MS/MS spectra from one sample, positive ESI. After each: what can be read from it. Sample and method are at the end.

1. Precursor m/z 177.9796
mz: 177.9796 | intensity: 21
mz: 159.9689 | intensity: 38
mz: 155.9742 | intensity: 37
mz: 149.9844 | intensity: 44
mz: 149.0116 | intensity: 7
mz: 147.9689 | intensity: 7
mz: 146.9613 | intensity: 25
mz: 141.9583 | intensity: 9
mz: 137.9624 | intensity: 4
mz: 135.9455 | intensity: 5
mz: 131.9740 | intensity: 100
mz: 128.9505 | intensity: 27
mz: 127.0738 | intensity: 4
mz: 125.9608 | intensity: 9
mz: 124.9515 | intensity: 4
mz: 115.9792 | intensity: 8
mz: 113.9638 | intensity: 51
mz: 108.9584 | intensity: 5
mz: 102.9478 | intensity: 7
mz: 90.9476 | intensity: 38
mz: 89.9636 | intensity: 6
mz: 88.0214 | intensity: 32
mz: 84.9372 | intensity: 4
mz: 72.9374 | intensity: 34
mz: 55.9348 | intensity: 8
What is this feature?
Reads as inorganic or metal-containing ion. Retention 0.4 min.

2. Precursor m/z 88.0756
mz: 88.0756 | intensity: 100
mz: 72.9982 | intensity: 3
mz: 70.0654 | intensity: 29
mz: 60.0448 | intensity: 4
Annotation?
The ion is C4H10NO+. This scan alone may not settle the call. Retention 6.5 min.
Fragment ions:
60.0448 C2H6NO+ (loss of C2H4)
70.0654 C4H8N+ (loss of H2O)
88.0756 precursor

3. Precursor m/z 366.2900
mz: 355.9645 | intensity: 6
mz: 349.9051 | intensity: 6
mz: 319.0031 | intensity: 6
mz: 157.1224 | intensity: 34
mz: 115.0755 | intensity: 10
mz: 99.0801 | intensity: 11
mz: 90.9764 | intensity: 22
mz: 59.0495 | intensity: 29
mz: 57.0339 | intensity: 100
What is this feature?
Formula: undetermined. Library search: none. Retention 6.0 min.

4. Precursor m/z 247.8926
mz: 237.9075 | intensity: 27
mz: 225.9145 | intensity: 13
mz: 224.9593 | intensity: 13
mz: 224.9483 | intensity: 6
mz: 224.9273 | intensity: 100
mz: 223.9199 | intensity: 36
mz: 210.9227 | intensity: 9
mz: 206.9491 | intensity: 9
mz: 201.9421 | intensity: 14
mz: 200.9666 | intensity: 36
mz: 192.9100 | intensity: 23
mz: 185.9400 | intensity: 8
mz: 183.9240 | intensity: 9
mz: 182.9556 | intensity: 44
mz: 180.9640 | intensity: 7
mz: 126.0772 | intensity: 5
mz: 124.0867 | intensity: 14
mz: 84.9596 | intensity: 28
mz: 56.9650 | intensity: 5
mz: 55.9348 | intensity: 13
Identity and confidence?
Reads as inorganic or metal-containing ion. Retention 12.2 min.

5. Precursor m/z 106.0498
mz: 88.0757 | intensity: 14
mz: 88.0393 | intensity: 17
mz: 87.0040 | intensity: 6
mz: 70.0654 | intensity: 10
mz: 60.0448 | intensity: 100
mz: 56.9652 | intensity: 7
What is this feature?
[M+H]+ of C3H7NO3; a weak lead is SERINE, NC(CO)C(=O)O or something close to it. Retention 0.3 min.
Fragment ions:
60.0448 C2H6NO+ (loss of CH2O2)
88.0393 C3H6NO2+ (loss of H2O)
Candidates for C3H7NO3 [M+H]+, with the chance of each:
SERINE, NC(CO)C(=O)O, p=0.42
other, p=0.58

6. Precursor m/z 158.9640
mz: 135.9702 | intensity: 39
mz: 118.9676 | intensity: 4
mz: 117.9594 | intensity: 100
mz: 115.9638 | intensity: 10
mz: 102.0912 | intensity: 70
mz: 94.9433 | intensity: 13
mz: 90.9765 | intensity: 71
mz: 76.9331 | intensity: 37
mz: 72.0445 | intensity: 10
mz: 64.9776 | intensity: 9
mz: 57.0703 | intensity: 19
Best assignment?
Reads as inorganic or metal-containing ion. Retention 9.7 min.

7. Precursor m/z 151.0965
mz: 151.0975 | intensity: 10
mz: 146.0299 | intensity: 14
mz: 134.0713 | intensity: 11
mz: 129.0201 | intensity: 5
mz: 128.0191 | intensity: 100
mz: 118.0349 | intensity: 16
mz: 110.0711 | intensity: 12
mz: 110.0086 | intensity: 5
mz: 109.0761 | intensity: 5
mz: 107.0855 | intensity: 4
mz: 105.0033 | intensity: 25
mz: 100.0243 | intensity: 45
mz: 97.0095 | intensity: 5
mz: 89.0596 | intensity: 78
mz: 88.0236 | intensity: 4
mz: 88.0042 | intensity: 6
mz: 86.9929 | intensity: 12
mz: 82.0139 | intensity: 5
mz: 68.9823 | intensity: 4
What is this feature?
C6H15O4+; most likely C6H14O4 as [M+H]+. No structure assigned. Some main peaks are unassigned, so the spectrum may be mixed. Retention 4.5 min.

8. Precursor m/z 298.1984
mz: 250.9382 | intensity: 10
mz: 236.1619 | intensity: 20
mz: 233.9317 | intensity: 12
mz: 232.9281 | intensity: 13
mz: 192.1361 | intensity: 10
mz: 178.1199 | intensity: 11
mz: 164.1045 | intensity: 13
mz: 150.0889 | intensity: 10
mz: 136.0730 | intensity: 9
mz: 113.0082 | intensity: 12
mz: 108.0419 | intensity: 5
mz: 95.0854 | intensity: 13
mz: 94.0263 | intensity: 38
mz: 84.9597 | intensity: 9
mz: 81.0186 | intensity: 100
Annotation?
Formula candidates: C14H29NNaO4+, score 0.14. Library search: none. Retention 5.8 min.

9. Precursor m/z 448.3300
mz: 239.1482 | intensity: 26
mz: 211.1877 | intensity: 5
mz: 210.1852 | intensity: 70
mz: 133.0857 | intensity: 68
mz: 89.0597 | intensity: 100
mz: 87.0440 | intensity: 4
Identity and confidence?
Formula: undetermined. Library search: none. Retention 5.6 min.

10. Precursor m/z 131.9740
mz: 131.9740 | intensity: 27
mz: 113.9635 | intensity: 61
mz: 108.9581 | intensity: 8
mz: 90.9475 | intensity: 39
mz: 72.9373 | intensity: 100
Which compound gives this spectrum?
Reads as inorganic or metal-containing ion. Retention 0.9 min.

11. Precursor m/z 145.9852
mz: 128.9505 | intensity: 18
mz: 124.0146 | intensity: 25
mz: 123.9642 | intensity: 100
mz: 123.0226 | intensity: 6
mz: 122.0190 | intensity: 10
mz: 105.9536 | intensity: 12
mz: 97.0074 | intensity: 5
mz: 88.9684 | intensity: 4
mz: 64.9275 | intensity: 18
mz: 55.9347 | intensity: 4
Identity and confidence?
Reads as inorganic or metal-containing ion. Retention 12.1 min.

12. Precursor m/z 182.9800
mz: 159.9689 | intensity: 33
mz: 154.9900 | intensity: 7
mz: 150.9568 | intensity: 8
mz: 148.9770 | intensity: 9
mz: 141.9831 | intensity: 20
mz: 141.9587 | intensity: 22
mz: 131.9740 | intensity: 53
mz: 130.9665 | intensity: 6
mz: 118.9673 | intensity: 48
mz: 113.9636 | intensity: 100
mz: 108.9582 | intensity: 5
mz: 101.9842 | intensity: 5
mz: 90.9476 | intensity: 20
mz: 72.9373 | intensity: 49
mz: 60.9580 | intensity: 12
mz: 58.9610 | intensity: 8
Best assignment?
Reads as inorganic or metal-containing ion. Retention 5.2 min.

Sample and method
Source given for the study: food fermentation metagenome
MS platform: Q Exactive
Preparation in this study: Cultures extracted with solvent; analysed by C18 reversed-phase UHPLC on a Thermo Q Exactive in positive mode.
Method: C18 RP-UHPLC positive, Q Exactive
Study: cheese cultures - Jan 2018
Tags: cheese, bacteria, fungi, untargeted
